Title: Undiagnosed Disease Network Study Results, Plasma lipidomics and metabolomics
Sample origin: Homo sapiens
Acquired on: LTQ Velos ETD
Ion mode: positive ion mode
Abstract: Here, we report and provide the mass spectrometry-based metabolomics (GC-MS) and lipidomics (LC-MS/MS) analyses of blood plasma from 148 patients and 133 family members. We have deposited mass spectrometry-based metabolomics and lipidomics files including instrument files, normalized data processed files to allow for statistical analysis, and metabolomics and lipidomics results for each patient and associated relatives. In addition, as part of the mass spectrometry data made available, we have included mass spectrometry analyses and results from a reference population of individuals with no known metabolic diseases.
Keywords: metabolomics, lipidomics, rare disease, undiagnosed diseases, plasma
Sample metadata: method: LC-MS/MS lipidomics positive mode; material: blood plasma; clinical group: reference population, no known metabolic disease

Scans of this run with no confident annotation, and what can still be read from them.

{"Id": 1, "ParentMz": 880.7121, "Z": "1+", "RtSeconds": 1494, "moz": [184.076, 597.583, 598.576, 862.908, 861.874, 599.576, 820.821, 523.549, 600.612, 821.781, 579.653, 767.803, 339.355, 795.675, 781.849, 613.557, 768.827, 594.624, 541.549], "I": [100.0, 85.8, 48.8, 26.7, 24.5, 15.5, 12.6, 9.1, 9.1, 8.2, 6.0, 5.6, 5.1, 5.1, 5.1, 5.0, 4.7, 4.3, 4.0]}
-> A weak lead: PC O-44:4, C52H98NO7P, [M+H]+. Confidence 0.59.
Peaks:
  184.076 C12H10NO+
  597.583 C38H77O4+
  598.576 C37H76NO4+
  613.557 C41H73O3+

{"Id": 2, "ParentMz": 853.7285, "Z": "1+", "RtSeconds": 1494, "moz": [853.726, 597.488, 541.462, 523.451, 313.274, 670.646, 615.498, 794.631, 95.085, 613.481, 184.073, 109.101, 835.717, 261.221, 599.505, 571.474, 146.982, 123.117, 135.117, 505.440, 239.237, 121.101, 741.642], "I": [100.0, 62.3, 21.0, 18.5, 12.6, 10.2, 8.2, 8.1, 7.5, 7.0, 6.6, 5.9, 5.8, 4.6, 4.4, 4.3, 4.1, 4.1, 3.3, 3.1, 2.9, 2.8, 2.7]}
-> Tentative composition C55H97O6+. Confidence 0.69.
Peaks:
  95.085 C7H11+
  109.101 C8H13+
  121.101 C9H13+
  123.117 C9H15+
  135.117 C10H15+
  184.073 C9H12O4+•
  239.237 C16H31O+
  261.221 C18H29O+
  313.274 C19H37O3+
  505.440 C36H57O+
  523.451 C36H59O2+
  541.462 C36H61O3+
  571.474 C37H63O4+
  597.488 C39H65O4+
  599.505 C39H67O4+
  613.481 C39H65O5+
  615.498 C39H67O5+
  835.717 C55H95O5+ loss of H2O
  853.726 C55H97O6+ (precursor)

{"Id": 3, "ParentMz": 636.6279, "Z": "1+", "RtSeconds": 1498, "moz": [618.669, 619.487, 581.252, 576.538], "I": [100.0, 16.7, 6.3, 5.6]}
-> Composition C41H82NO3+; not identified further. A better scan would help confirm this. Some main peaks are unassigned, so the spectrum may be mixed.

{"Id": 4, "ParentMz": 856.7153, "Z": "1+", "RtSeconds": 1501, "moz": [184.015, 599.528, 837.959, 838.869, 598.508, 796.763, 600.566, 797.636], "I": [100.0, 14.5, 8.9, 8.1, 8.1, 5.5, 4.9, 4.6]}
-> Likely the lipid PC O-42:2 (C50H98NO7P, [M+H]+). A better scan would help confirm this. Confidence 0.71.
Peaks:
  184.015 C7H7NO3P+

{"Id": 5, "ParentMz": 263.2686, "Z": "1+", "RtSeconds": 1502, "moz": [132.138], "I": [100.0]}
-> Tentative composition C14H35N2O2+. Confidence 0.74.
Peaks:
  132.138 C7H18NO+ loss of C7H17NO

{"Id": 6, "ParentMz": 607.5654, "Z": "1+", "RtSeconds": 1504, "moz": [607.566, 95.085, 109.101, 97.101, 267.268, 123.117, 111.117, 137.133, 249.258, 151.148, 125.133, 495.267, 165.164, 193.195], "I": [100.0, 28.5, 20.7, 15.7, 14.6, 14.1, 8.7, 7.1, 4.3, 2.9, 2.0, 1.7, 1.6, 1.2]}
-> Composition C39H75O4+; not identified further. Likely class: Glycerolipids. Confidence 1.00.
Peaks:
  95.085 C7H11+
  97.101 C7H13+
  109.101 C8H13+
  111.117 C8H15+
  123.117 C9H15+
  125.133 C9H17+
  137.133 C10H17+
  151.148 C11H19+
  165.164 C12H21+
  193.195 C14H25+
  249.258 C18H33+
  267.268 C18H35O+
  607.566 C39H75O4+ (precursor)

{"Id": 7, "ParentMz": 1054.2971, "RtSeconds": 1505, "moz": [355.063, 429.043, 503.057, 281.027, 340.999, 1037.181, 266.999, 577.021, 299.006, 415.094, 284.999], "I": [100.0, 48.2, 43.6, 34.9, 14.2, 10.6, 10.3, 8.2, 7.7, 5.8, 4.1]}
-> Likely siloxane background ion. A better scan would help confirm this. Confidence 0.93.

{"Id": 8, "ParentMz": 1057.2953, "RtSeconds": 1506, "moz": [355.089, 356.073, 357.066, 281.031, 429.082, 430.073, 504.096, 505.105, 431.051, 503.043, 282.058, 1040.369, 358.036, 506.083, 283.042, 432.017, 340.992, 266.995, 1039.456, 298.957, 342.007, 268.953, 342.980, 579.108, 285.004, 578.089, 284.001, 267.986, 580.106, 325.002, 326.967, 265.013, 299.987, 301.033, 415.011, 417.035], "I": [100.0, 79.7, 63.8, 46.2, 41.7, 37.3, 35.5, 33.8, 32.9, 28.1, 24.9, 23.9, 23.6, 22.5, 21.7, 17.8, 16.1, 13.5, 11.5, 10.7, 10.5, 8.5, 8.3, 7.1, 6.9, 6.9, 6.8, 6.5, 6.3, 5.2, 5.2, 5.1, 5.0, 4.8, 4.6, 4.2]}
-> Likely siloxane background ion. A better scan would help confirm this. Confidence 0.93.

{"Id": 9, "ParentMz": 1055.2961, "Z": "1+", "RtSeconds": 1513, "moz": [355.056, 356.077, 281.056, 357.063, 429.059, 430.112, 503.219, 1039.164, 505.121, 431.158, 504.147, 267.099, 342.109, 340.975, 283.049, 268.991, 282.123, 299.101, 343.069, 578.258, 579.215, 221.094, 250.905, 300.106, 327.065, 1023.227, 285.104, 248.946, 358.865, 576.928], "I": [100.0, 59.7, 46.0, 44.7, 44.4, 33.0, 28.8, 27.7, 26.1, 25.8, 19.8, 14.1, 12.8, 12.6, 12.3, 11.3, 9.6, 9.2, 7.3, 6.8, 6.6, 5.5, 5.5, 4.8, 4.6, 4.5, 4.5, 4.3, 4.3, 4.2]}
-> Likely siloxane background ion. A better scan would help confirm this. Confidence 0.93.

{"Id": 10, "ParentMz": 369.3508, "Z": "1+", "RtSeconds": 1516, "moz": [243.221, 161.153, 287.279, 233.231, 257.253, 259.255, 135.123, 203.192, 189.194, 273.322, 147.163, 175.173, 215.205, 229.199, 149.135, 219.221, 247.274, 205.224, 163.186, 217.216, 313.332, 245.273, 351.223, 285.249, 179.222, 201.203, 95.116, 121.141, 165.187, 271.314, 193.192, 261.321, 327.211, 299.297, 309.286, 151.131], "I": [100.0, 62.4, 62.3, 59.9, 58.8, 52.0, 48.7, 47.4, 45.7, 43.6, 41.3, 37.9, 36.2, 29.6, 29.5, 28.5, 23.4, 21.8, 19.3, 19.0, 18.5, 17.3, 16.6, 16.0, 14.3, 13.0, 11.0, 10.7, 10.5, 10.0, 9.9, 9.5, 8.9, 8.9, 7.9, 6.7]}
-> Tentative composition C27H45+. A better scan would help confirm this. Some main peaks are unassigned, so the spectrum may be mixed.

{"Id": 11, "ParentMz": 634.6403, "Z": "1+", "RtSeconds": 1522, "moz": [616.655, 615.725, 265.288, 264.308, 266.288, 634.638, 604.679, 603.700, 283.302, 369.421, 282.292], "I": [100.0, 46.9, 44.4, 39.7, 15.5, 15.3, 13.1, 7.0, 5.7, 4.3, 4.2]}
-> Tentative composition C42H82NO2+. What was isolated is the M+2 isotope of that ion.

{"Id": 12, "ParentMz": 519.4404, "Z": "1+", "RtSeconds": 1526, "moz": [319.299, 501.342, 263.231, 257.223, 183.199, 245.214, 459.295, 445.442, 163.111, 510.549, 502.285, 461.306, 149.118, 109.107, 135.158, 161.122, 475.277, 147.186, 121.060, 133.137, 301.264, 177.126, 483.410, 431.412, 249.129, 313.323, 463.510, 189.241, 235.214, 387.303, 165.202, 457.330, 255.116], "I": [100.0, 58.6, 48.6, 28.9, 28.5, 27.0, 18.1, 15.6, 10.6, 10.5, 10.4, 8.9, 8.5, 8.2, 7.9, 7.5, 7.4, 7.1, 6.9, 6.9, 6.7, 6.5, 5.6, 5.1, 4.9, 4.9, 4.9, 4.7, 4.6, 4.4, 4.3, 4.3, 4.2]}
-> Tentative composition C33H59O4+.

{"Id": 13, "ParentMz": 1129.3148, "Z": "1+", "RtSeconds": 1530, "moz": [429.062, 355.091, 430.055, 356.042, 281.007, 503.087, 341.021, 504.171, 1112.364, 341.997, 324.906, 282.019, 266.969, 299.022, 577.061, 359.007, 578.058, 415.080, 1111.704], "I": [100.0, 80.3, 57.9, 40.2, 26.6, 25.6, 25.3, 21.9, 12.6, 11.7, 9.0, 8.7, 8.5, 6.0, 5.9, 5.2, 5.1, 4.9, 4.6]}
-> Likely siloxane background ion. A better scan would help confirm this. Confidence 0.93.

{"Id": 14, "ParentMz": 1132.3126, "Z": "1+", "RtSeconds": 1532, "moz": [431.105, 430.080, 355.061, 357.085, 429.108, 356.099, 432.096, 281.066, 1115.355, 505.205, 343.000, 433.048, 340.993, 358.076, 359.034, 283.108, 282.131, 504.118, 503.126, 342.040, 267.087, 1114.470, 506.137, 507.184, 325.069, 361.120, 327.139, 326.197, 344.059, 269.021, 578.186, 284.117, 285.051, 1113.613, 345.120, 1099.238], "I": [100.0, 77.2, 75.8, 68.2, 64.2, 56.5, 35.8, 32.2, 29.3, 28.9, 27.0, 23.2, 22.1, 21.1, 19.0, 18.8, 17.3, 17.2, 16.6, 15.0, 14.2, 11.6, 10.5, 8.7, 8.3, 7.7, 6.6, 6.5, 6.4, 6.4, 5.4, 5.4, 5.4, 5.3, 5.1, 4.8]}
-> Likely siloxane background ion. A better scan would help confirm this. Confidence 0.93.

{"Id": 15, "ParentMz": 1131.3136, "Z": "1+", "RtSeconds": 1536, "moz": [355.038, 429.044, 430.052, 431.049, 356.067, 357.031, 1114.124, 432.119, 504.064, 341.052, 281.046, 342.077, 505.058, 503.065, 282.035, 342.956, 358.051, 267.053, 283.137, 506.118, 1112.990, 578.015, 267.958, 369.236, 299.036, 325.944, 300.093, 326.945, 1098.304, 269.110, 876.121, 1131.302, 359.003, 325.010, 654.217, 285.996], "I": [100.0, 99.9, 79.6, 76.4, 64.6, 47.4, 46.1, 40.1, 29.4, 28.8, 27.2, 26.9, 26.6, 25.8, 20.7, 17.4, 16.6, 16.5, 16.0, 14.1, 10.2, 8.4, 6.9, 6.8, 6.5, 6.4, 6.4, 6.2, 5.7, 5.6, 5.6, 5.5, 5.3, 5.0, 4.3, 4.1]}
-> Tentative composition C50H60NaO28+. Confidence 0.52.
Peaks:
  282.035 C10H11NaO8+•
  299.036 C10H12NaO9+
  356.067 C22H12O5+•
  430.052 C20H14O11+•
  505.058 C20H18NaO14+
  506.118 C25H23NaO10+•
  1131.302 C50H60NaO28+ (precursor)

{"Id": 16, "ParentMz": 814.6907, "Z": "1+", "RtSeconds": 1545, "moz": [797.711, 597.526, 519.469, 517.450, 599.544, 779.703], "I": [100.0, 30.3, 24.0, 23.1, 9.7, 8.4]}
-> Tentative composition C51H92NO6+. Some main peaks are unassigned, so the spectrum may be mixed.
